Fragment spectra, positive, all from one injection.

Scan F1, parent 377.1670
• 70.0652 : 701 (C4H8N+)
• 84.0808 : 669 (C5H10N+)
• 86.0965 : 219
• 120.0807 : 918 (C8H10N+)
• 148.0736 : 270 (C7H11NNaO+)
• 207.0502 : 2500 (C8H10NNaO4+•)
• 221.1257 : 317 (C10H18N2NaO2+)
• 229.1533 : 246
• 234.0732 : 3948 (C10H13NNaO4+)
• 252.0840 : 5820 (C10H15NNaO5+)
• 257.1035 : 1399
• 259.1424 : 265 (C13H20N2NaO2+)
• 285.1227 : 712 (C16H17N2O3+ loss of CH9NaO3)
• 286.1310 : 322
• 301.1529 : 369 (C15H22N2NaO3+ loss of C2H4O3)
• 345.1435 : 2764
• 346.1520 : 999
• 377.1678 : 10000 (precursor)
Assignment: Best ion formula, uncertain: C17H26N2NaO6+. Estimated probability 0.51. Elutes at 3.6 min.

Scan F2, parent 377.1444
• 56.0459 : 384
• 57.0338 : 733 (C3H5O+)
• 70.0652 : 854 (C4H8N+)
• 72.0809 : 900 (C4H10N+)
• 84.0810 : 726 (C5H10N+)
• 86.0965 : 1917 (C5H12N+)
• 95.0857 : 511 (C7H11+)
• 97.0079 : 595
• 99.0439 : 593 (C5H7O2+)
• 120.0808 : 645 (C8H10N+)
• 129.1015 : 518 (C6H13N2O+)
• 215.0817 : 897 (C12H11N2O2+)
• 243.0880 : 10000 (C12H11N4O2+ (*n1c2nc(=O)[nH]c(=O)c-2nc2cc(C)c(C)cc21))
• 244.1943 : 517
• 377.1453 : 5752 (precursor)
Assignment: [M+H]+ of C17H20N4O6, probably Riboflavin, Cc1cc2nc3c(=O)[nH]c(=O)nc-3n(CC(O)C(O)C(O)CO)c2cc1C. Estimated probability 0.80. Elutes at 3.1 min.
Chance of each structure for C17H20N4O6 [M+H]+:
- Riboflavin, Cc1cc2nc3c(=O)[nH]c(=O)nc-3n(CC(O)C(O)C(O)CO)c2cc1C: 80%
- something else: 20%

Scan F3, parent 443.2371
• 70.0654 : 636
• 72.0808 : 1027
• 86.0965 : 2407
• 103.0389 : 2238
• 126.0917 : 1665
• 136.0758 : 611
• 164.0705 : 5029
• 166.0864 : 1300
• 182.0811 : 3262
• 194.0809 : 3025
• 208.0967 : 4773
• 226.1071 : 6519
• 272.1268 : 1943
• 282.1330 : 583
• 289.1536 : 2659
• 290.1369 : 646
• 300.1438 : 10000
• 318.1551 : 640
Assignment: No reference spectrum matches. Tentative formulas, best first: C21H35N2O8+ (89% of fragment height). Under C21H35N2O8+: fragment formulas: 318.1551 C14H24NO7+, 300.1438 C14H22NO6+, 282.1330 C14H20NO5+, 226.1071 C11H16NO4+, 208.0967 C11H14NO3+, 194.0809 C10H12NO3+, 182.0811 C9H12NO3+, 166.0864 C9H12NO2+, 164.0705 C9H10NO2+, 136.0758 C8H10NO+, 126.0917 C7H12NO+, 103.0389 C4H7O3+, 86.0965 C5H12N+, 72.0808 C4H10N+, 70.0654 C4H8N+. Elutes at 3.2 min.

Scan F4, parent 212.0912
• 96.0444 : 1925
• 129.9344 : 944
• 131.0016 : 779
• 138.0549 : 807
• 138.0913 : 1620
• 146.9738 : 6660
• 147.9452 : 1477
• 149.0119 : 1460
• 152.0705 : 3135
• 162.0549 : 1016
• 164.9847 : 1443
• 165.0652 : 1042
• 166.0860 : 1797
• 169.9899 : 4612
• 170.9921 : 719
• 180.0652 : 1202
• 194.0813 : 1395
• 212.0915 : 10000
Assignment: Best ion formula, uncertain: C10H14NO4+. Elutes at 2.9 min.

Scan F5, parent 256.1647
• 67.0543 : 262
• 69.0336 : 263
• 69.0700 : 296
• 113.0707 : 1674 (C5H9N2O+)
• 164.1069 : 2440 (C10H14NO+ loss of C2H8N2O2)
• 171.0214 : 1445
• 187.0167 : 1226
• 189.0318 : 1051
• 192.1016 : 1242 (C11H14NO2+ loss of CH8N2O)
• 210.1118 : 1311 (C11H16NO3+ loss of CH6N2)
• 210.1597 : 349
• 215.0114 : 876
• 220.0976 : 409
• 220.7642 : 284
• 226.1068 : 454
• 233.0208 : 530
• 238.1548 : 10000 (C12H20N3O2+ loss of H2O)
• 256.1645 : 1011 (precursor)
Assignment: Best ion formula, uncertain: C12H22N3O3+. Estimated probability 0.59. Elutes at 3.2 min.

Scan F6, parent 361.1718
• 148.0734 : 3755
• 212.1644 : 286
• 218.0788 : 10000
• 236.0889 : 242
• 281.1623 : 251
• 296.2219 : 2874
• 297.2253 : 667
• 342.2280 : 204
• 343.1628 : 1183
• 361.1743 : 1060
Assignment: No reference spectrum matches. Tentative formulas, best first: C17H26N2NaO5+ (70% of fragment height). Mass differences fit H2O to 343.1628. Elutes at 3.6 min.

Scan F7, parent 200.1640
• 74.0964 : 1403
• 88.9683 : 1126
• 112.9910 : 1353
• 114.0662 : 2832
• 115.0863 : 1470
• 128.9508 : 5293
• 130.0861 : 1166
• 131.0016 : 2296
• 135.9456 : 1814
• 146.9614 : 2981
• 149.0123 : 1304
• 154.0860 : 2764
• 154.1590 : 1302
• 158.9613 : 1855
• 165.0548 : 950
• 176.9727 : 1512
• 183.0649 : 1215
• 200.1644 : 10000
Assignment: Best ion formula, uncertain: C11H22NO2+. Another ion of the same compound would help confirm this. Much of the strong signal is not assigned to this ion. Elutes at 2.8 min.

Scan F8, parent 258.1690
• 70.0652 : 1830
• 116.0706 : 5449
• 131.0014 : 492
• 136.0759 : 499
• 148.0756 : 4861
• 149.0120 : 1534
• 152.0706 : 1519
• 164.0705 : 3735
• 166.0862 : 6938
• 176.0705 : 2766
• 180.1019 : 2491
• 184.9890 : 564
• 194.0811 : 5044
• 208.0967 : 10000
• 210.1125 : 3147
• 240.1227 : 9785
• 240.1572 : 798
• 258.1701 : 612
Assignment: Best ion formula, uncertain: C13H24NO4+. Much of the strong signal is not assigned to this ion. Elutes at 3.7 min.

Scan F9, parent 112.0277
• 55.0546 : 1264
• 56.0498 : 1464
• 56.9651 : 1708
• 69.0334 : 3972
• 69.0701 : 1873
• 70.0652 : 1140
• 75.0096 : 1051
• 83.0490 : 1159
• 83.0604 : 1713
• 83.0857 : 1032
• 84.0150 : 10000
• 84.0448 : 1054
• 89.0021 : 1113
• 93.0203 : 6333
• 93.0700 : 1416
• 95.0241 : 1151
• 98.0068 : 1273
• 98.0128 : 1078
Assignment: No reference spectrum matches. No confident formula. Low-mass fragments fit 95.0241 C4H3N2O+. Elutes at 4.1 min.

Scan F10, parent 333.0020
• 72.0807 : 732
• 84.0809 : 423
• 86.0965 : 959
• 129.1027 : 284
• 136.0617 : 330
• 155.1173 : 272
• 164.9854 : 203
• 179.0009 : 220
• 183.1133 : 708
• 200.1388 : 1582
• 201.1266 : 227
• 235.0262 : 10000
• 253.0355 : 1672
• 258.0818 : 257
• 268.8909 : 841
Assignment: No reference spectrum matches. No confident formula. Mass differences fit H3PO4 to 235.0262. Low-mass fragments fit 86.0965 C5H12N+, 72.0807 C4H10N+. Elutes at 2.0 min.

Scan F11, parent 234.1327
• 72.0444 : 605 (C3H6NO+)
• 85.0648 : 435 (C5H9O+)
• 88.0394 : 485 (C3H6NO2+)
• 103.0754 : 486 (C5H11O2+)
• 104.0705 : 10000 (C4H10NO2+)
• 130.0497 : 735 (C5H8NO3+)
• 148.9892 : 614
• 151.9763 : 411
• 164.9845 : 1553
• 174.1127 : 316
• 184.0968 : 915 (C9H14NO3+ loss of CH6O2)
• 192.9790 : 1175
• 193.9297 : 349
• 198.1121 : 401 (C10H16NO3+ loss of 2 H2O)
• 202.1068 : 1176 (C9H16NO4+ loss of CH4O)
• 211.9403 : 331
• 216.1229 : 1183 (C10H18NO4+ loss of H2O)
• 234.1324 : 542 (precursor)
Assignment: Tentatively Methyl pantothenate, COC(=O)CCNC(=O)C(O)C(C)(C)CO (C10H19NO5, [M+H]+). Class: Carboxylic acids and derivatives. Estimated probability 0.62. Elutes at 2.9 min.
Chance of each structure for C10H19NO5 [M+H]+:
- Methyl pantothenate, COC(=O)CCNC(=O)C(O)C(C)(C)CO: 62%
- something else: 38%

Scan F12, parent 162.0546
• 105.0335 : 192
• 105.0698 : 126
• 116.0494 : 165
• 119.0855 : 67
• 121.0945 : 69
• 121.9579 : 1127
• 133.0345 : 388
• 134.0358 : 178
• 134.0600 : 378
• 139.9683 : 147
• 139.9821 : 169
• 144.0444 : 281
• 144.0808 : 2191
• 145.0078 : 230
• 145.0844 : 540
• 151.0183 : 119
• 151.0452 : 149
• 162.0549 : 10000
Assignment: Best ion formula, uncertain: C9H8NO2+. Elutes at 2.9 min.

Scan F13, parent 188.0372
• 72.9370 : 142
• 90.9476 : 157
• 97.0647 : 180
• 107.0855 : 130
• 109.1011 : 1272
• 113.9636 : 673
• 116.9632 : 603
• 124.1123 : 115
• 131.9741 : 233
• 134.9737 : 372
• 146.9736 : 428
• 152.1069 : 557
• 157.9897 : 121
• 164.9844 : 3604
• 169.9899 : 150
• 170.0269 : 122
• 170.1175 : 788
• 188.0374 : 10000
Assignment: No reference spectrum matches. No confident formula. Elutes at 2.3 min.

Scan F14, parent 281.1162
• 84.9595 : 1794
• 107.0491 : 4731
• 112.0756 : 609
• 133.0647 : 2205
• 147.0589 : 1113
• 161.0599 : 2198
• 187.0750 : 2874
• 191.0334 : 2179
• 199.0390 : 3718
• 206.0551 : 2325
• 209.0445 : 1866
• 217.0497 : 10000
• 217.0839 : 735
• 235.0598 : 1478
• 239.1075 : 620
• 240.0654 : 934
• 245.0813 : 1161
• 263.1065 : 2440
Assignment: The ion is C18H17O3+. Elutes at 3.8 min.

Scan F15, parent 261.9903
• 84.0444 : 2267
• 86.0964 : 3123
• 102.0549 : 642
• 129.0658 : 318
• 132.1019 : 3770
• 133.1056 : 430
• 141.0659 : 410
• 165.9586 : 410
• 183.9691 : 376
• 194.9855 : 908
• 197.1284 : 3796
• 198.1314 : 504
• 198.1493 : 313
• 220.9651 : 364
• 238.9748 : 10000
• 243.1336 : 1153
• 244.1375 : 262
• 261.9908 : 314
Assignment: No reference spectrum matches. No confident formula. Elutes at 2.5 min.

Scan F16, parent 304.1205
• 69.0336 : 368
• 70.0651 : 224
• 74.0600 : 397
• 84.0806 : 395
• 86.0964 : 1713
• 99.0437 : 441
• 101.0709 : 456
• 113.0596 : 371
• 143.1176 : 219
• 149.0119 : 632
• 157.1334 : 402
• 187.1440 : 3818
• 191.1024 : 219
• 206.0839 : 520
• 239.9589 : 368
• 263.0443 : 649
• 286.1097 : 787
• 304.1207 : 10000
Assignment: The ion is C13H22NO5S+. This scan alone may not settle the call. Elutes at 2.4 min.

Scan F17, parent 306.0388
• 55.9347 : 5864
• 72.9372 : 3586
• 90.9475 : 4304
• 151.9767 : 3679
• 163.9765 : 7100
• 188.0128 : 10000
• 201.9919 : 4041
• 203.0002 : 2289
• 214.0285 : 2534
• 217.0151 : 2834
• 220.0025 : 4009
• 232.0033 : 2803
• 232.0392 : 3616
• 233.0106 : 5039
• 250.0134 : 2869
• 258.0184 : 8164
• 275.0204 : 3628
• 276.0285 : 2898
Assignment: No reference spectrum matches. No confident formula. Mass differences fit CH2O to 276.0285, C2H2O3 to 232.0392. Elutes at 3.1 min.

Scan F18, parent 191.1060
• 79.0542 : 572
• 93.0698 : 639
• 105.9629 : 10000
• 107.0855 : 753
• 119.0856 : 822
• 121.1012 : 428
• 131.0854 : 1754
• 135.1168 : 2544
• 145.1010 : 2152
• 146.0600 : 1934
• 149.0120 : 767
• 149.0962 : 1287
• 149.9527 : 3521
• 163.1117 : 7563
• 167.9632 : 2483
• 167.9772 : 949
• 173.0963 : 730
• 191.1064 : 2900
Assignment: Best ion formula, uncertain: C12H15O2+. Elutes at 3.3 min.

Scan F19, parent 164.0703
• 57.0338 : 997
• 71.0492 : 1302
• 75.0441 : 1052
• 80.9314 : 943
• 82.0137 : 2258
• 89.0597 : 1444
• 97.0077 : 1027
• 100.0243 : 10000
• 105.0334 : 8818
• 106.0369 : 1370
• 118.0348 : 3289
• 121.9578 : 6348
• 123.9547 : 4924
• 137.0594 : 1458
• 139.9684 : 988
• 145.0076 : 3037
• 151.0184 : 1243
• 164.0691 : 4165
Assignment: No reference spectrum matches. No confident formula. Mass differences fit HCN to 137.0594. Low-mass fragments fit 71.0492 C4H7O+, 57.0338 C3H5O+. Elutes at 2.0 min.

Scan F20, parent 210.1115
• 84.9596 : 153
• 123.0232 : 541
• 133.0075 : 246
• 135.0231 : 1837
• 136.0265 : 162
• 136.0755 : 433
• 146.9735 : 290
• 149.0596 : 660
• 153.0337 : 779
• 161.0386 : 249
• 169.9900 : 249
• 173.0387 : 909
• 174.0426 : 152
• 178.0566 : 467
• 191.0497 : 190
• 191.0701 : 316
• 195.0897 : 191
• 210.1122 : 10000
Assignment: Best ion formula, uncertain: C11H16NO3+. Elutes at 4.3 min.

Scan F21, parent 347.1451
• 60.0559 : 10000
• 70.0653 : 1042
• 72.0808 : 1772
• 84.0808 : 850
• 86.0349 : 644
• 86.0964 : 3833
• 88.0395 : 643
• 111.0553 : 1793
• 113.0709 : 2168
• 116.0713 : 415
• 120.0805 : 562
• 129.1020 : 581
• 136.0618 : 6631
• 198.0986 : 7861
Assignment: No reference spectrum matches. Tentative formulas, best first: C15H19N6O4+ (97% of fragment height). Top candidate: [M+H]+ of C15H18N6O4. Under C15H19N6O4+: peaks explained: 198.0986 C7H12N5O2+, 136.0618 C5H6N5+, 129.1020 C6H13N2O+, 120.0805 C8H10N+, 116.0713 C5H10NO2+, 113.0709 C5H9N2O+, 111.0553 C5H7N2O+, 88.0395 C3H6NO2+, 86.0964 C5H12N+, 84.0808 C5H10N+, 72.0808 C4H10N+, 70.0653 C4H8N+. Elutes at 2.7 min.

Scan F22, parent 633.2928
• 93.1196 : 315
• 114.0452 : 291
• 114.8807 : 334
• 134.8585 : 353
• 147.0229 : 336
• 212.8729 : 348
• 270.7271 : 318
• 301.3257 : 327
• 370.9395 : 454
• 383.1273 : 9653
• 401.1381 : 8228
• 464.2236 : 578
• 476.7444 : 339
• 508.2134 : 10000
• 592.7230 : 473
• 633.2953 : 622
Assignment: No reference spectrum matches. Tentative formulas, best first: C39H41N2O6+ (64% of fragment height). Elutes at 4.1 min.

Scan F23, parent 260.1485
• 84.0808 : 7690 (C5H10N+)
• 85.0647 : 277
• 86.0963 : 506 (C5H12N+)
• 101.1073 : 555
• 129.1022 : 2126
• 130.0496 : 204
• 130.0863 : 1066 (C6H12NO2+)
• 147.0764 : 245
• 147.1127 : 1678
• 149.0122 : 956
• 184.9884 : 391
• 213.1228 : 950
• 214.1073 : 381 (C10H16NO4+ loss of C2H6O)
• 214.1436 : 3198 (C11H20NO3+ loss of CH2O2)
• 223.0488 : 414
• 229.0182 : 298
• 243.1700 : 1229
• 260.1488 : 10000 (precursor)
Assignment: Likely formula C12H21NO5 ([M+H]+, ion C12H22NO5+). Estimated probability 0.82. Elutes at 0.8 min.

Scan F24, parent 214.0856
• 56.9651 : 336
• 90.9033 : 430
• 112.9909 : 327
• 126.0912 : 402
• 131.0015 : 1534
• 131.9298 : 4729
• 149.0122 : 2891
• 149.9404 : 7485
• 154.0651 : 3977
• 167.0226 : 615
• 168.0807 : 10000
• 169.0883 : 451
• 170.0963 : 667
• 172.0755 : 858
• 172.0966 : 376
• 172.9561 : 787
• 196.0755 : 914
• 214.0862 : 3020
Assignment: The ion is C13H12NO2+. Another ion of the same compound would help confirm this. Elutes at 3.1 min.

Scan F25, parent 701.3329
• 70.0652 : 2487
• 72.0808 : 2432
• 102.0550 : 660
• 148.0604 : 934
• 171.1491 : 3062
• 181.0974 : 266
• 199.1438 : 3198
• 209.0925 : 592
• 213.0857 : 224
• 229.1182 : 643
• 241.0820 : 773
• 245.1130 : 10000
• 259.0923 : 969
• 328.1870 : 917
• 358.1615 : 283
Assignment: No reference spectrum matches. No confident formula. Low-mass fragments fit 171.1491 C9H19N2O+, 148.0604 C5H10NO4+, 102.0550 C4H8NO2+, 72.0808 C4H10N+, 70.0652 C4H8N+. Elutes at 2.5 min.

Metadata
Sample origin: Pan troglodytes
Mass spectrometer: Q Exactive
Extract: 50% methanol
Material: feces
Method: LC-MS/MS, Q Exactive, DDA
Title: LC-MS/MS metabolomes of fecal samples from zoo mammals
Keywords: Feces
